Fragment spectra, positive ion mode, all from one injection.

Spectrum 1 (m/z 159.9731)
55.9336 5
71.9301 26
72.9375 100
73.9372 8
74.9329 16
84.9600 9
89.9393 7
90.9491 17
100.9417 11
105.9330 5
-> Reads as inorganic or metal-containing ion. RT 13.5 min.

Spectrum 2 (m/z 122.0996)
65.0400 5 C5H5+
77.0389 22 C6H5+
78.0343 3
79.0546 35 C6H7+
80.0609 4
81.0347 2
89.0401 3
91.0503 4
93.0558 4
93.0694 3
95.0494 4
104.0491 4
105.0446 8
106.0653 100 C7H8N+
107.0722 33
108.0768 4
120.0799 32
-> Ion C8H12N+, likely [M+H]+ of C8H11N; structure open. RT 13.2 min.
Chance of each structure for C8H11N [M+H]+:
  0.25 2,4,6-Trimethylpyridine, Cc1cc(C)nc(C)c1
  0.07 2,4-Dimethylaniline, Cc1ccc(N)c(C)c1
  0.04 N,N-Dimethylaniline, CN(C)c1ccccc1
  0.64 other

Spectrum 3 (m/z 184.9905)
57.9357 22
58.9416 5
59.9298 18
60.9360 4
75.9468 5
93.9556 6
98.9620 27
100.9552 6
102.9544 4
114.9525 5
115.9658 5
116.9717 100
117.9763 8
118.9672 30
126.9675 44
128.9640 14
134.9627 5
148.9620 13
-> Reads as inorganic or metal-containing ion. RT 13.3 min.

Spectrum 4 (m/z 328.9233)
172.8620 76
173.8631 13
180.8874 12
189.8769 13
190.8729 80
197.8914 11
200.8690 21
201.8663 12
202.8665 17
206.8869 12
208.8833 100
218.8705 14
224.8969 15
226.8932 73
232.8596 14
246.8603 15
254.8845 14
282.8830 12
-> Reads as inorganic or metal-containing ion. RT 13.5 min.

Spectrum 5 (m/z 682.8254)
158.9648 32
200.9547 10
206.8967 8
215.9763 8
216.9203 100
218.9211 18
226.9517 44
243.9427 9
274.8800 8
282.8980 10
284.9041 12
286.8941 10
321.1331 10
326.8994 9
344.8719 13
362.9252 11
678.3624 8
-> Reads as inorganic or metal-containing ion. RT 13.1 min.

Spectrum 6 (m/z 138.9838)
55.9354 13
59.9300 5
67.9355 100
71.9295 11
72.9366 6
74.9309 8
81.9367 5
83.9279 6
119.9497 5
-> Reads as inorganic or metal-containing ion. RT 13.4 min.

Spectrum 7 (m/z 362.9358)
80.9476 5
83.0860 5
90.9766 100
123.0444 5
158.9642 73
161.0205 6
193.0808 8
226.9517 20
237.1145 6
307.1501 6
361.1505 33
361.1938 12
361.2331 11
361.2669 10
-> Reads as inorganic or metal-containing ion. RT 12.7 min.

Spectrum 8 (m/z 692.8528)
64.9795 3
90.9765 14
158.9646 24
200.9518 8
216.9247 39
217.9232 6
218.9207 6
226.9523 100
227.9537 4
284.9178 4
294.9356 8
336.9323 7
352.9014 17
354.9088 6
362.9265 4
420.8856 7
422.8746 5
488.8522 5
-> Reads as inorganic or metal-containing ion. RT 13.1 min.

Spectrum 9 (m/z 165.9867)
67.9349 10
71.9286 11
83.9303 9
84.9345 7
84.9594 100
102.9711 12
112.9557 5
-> Reads as inorganic or metal-containing ion. RT 13.6 min.

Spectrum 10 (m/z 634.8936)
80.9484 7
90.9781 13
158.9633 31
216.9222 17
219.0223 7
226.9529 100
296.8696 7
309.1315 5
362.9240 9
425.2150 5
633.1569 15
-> Reads as inorganic or metal-containing ion. RT 13.0 min.

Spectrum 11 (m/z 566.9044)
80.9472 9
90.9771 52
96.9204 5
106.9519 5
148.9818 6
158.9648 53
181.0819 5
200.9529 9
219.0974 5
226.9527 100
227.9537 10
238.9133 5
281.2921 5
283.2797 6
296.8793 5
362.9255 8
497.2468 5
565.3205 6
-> Reads as inorganic or metal-containing ion. RT 13.0 min.

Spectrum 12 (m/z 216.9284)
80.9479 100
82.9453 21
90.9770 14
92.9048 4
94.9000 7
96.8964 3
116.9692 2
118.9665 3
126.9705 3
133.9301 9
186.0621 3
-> Reads as inorganic or metal-containing ion. RT 12.9 min.

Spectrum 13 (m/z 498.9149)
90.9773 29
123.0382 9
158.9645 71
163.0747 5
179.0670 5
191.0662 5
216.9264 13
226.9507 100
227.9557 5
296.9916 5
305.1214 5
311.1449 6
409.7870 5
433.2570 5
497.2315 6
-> Reads as inorganic or metal-containing ion. RT 12.9 min.

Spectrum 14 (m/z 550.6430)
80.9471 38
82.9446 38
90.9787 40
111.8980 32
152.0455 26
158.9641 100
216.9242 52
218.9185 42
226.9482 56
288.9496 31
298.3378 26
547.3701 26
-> Reads as inorganic or metal-containing ion. This scan alone may not settle the call. RT 13.0 min.

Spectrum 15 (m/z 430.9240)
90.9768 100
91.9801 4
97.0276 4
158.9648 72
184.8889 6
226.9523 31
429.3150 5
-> Reads as inorganic or metal-containing ion. RT 13.2 min.

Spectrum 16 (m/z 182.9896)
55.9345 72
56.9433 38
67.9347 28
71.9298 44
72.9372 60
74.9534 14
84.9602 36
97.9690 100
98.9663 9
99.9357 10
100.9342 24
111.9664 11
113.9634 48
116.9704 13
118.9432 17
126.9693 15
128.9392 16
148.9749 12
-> Reads as inorganic or metal-containing ion. RT 13.5 min.

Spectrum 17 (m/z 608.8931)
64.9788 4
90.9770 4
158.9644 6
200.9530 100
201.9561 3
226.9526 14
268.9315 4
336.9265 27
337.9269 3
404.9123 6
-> Reads as inorganic or metal-containing ion. RT 13.2 min.

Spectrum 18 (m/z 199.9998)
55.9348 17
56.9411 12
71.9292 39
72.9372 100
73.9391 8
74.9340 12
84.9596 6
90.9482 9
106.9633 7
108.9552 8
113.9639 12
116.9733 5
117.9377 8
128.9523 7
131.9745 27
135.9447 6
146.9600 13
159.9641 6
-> Reads as inorganic or metal-containing ion. RT 13.7 min.

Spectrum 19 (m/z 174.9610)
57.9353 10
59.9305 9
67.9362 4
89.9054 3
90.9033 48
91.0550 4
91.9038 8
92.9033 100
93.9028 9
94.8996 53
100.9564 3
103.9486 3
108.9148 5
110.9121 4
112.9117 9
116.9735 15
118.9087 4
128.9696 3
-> Reads as inorganic or metal-containing ion. RT 13.3 min.

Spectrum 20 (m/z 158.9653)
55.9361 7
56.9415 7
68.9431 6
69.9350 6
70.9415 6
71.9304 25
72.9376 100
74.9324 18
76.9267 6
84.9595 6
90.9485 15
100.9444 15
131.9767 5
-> Reads as inorganic or metal-containing ion. RT 13.8 min.

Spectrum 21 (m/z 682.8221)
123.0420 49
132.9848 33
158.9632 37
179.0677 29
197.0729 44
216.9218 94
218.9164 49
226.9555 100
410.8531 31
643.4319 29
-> Reads as inorganic or metal-containing ion. RT 12.7 min.

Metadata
Organism: Homo sapiens
Instrument: maXis
Preparation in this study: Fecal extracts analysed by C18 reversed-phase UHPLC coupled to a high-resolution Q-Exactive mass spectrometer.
Material: feces
Clinical group: ulcerative colitis
Data set: IBD Severity Part 2 Human Samples
Repository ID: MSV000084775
